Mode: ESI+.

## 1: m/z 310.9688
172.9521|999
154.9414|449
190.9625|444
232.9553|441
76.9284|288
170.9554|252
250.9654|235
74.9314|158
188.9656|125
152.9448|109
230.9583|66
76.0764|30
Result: Likely inorganic or metal-containing ion. Retention 0.3 min.

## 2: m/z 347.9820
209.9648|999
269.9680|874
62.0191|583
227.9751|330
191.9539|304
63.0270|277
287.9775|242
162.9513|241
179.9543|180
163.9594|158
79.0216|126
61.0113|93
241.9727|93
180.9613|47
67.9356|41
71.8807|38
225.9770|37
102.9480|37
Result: Likely inorganic or metal-containing ion. Retention 0.3 min.

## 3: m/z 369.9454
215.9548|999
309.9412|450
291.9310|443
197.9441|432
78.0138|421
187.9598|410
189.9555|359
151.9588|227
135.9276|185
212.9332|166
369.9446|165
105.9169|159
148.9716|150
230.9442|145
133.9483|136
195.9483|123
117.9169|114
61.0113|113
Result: Likely inorganic or metal-containing ion. Retention 0.4 min.

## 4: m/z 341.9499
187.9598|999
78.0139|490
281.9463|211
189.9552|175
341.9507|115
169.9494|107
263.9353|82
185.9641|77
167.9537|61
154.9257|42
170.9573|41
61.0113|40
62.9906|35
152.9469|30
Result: Likely inorganic or metal-containing ion. Retention 0.4 min.

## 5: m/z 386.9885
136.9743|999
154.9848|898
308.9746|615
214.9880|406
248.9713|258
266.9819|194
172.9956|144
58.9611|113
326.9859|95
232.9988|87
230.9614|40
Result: Likely inorganic or metal-containing ion. Retention 0.4 min.

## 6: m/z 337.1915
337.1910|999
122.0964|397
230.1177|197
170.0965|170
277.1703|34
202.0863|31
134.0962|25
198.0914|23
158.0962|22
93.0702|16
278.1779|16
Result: Tentative composition C21H25N2O2+. Retention 1.6 min.
Fragment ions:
93.0702 = C7H9+
122.0964 = C8H12N+
134.0962 = C9H12N+
158.0962 = C11H12N+
170.0965 = C12H12N+
198.0914 = C13H12NO+
202.0863 = C12H12NO2+
230.1177 = C14H16NO2+
277.1703 = C19H21N2+ loss of C2H4O2
337.1910 = C21H25N2O2+ (precursor)

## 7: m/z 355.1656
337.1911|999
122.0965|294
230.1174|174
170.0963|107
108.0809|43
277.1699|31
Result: Small ions: 170.0963 C12H12N+, 122.0965 C8H12N+. No confident formula. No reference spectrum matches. Retention 1.6 min.

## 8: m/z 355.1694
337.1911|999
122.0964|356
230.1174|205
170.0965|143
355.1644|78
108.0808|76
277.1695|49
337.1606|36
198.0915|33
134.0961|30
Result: Small ions: 170.0965 C12H12N+, 122.0964 C8H12N+, 108.0808 C7H10N+. No confident formula. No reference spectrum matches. Retention 1.6 min.

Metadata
MS platform: LTQ Orbitrap
Study design: A set of pure natural compounds isolated from various plant species by a company, run as standards for MS/MS spectral library building. No experimental comparison is designed.
Preparation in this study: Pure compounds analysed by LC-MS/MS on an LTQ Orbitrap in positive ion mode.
Method: LTQ Orbitrap, positive mode
Run type: standard
Material: pure plant-isolated natural compound
Project: MSMS-Chooser-[PF078-Stds-01]
Keywords: Natural produtcs, Plant isolated compounds, Pure compounds
MassIVE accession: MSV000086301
